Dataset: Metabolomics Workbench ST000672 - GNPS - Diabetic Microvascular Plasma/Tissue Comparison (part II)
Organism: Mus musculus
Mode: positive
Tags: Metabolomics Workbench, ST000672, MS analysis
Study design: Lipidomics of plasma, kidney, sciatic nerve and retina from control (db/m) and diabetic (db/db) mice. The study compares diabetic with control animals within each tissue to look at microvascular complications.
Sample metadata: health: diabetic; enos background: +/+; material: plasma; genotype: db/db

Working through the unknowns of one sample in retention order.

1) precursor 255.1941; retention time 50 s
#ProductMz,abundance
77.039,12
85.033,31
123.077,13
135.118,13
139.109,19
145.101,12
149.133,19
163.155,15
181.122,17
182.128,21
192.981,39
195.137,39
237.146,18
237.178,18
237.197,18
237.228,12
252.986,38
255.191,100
Low-mass fragments fit 163.155 C6H19N4O+, 149.133 C11H17+, 135.118 C10H15+.

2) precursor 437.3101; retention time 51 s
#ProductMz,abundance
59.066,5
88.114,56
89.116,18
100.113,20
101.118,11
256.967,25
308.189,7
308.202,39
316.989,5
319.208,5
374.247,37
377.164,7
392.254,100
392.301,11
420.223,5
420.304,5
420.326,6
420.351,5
Neutral losses: C2H7N to 392.254. Low-mass fragments fit 100.113 C6H14N+.

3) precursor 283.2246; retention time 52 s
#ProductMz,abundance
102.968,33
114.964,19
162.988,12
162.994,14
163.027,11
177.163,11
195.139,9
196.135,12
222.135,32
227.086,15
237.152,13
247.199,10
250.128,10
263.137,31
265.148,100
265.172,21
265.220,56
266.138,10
Tentative composition C17H31O3+. This scan alone may not settle the call. Some main peaks are unassigned, so the spectrum may be mixed.

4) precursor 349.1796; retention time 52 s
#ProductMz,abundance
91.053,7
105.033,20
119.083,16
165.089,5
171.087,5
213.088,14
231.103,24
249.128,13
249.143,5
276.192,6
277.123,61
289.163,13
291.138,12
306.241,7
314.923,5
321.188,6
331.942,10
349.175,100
Neutral losses: CO to 321.188. Tentative formulas, best first: C18H30NaO3S+ (score 0.14, explains 74%).

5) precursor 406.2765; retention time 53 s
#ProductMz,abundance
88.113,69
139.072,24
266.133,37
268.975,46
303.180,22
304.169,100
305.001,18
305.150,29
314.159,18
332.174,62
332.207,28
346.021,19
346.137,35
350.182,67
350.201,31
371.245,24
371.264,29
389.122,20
Low-mass fragments fit 88.113 C5H14N+.

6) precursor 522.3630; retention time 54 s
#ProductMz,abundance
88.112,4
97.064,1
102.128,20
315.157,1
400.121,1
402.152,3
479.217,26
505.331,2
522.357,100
Low-mass fragments fit 102.128 C6H16N+, 88.112 C5H14N+.

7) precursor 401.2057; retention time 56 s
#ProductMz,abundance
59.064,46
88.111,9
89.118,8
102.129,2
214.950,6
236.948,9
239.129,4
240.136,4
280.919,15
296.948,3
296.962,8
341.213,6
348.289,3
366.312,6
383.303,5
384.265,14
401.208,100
Low-mass fragments fit 102.129 C6H16N+, 88.111 C5H14N+.

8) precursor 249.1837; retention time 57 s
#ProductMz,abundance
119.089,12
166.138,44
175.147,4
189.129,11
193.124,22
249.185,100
Tentative composition C14H26NaO2+. This ion alone may not settle the call.

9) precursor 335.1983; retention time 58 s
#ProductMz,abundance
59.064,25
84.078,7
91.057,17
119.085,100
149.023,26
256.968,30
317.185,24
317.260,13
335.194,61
Tentative formulas, best first: C16H32O5P+ (score 0.82, explains 47%); C15H31N2O4S+ (score 0.11, explains 49%). If right, neutral C16H31O5P, [M+H]+. Under C16H32O5P+: fragments: 317.185 C16H30O4P+, 119.085 C9H11+.

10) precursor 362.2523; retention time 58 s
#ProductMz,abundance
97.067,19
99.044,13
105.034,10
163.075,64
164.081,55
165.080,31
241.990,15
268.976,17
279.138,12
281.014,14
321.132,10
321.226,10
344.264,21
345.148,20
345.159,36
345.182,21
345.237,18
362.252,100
Tentative composition C18H36NO6+. This spectrum alone may not be enough to confirm it.

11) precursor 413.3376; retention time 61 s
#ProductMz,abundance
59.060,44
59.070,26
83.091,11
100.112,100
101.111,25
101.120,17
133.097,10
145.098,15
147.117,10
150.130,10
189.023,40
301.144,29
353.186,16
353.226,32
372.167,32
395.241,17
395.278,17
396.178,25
Low-mass fragments fit 147.117 C11H15+, 133.097 C5H13N2O2+, 100.112 C6H14N+, 59.060 C2H7N2+.

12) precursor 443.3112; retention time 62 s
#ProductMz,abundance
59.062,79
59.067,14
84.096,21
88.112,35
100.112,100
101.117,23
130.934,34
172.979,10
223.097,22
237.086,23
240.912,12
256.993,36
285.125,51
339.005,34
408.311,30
Low-mass fragments fit 100.112 C6H14N+, 88.112 C5H14N+.

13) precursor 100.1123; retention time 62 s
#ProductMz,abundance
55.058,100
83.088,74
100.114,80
Tentative composition C6H14N+. This scan alone may not settle the call.

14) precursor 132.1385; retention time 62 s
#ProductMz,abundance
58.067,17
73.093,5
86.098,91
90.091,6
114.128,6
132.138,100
The ion is C7H18NO+. This scan alone may not settle the call. Some main peaks are unassigned, so the spectrum may be mixed.

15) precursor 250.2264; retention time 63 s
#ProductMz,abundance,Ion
100.107,12,
101.062,5,
117.073,3,
124.087,42,C6H10N3+
137.089,6,
166.073,4,
166.102,10,
166.136,50,C9H16N3+ loss of C6H12
208.104,7,
208.151,9,
208.181,57,C12H22N3+ loss of C3H6
250.226,100,C15H28N3+ (precursor)
C15H28N3+; most likely C15H27N3 as [M+H]+. No structure assigned.

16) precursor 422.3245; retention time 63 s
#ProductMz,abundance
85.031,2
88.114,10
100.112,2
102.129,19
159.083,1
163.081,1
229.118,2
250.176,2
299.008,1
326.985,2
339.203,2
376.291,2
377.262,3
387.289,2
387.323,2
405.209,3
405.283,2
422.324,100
Tentative composition C23H45NNaO4+. This ion alone may not settle the call.

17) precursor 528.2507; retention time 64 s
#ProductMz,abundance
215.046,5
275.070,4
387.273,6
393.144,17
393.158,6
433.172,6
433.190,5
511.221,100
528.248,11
Tentative formulas, best first: C26H39N3NaO5S+ (score 0.15, explains 85%); C24H38N3O10+ (score 0.09, explains 81%).

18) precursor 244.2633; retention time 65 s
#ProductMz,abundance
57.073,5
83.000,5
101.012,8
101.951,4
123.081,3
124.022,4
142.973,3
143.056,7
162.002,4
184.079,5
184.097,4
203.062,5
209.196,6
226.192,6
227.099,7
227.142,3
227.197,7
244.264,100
Unknown.

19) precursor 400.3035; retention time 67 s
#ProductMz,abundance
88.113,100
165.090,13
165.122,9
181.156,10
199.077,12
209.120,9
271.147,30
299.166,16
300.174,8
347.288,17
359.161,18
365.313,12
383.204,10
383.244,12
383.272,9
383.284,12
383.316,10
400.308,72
Tentative composition C22H42NO5+. This scan alone may not settle the call.

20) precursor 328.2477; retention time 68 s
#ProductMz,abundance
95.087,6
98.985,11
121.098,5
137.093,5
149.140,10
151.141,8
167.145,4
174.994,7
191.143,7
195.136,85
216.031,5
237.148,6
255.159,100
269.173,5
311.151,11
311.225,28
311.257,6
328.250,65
Low-mass fragments fit 149.140 C5H17N4O+, 95.087 C7H11+.

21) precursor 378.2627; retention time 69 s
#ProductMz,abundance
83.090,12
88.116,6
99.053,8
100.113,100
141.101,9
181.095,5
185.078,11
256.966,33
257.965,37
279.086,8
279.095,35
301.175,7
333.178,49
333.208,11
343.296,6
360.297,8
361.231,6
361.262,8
Neutral losses: C2H7N to 333.208. Low-mass fragments fit 100.113 C6H14N+.

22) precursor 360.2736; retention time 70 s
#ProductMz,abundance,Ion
88.112,17,C5H14N+
101.056,7,
105.031,33,
123.080,20,C8H11O+
137.133,11,C10H17+
163.074,100,C10H11O2+
173.129,7,
214.963,19,
239.916,9,
273.192,18,
318.184,7,
325.260,13,
325.311,7,
343.100,7,
343.152,28,
343.177,10,
343.223,14,
343.289,29,
Tentative composition C19H38NO5+.

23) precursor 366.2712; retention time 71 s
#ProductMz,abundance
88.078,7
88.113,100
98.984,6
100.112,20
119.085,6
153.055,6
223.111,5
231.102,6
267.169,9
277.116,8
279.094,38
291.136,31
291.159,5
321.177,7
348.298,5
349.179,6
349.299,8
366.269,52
Low-mass fragments fit 100.112 C6H14N+, 88.113 C5H14N+.

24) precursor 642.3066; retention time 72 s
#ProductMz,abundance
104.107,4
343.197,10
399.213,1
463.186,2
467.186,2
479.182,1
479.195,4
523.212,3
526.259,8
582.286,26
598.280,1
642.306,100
Neutral losses: C2H4O2 to 582.286. Low-mass fragments fit 104.107 C5H14NO+.

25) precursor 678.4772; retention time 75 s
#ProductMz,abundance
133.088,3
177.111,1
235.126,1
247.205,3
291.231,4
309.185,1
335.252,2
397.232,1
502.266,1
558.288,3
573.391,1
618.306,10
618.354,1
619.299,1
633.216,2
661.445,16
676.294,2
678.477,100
The ion is C35H68NO11+.
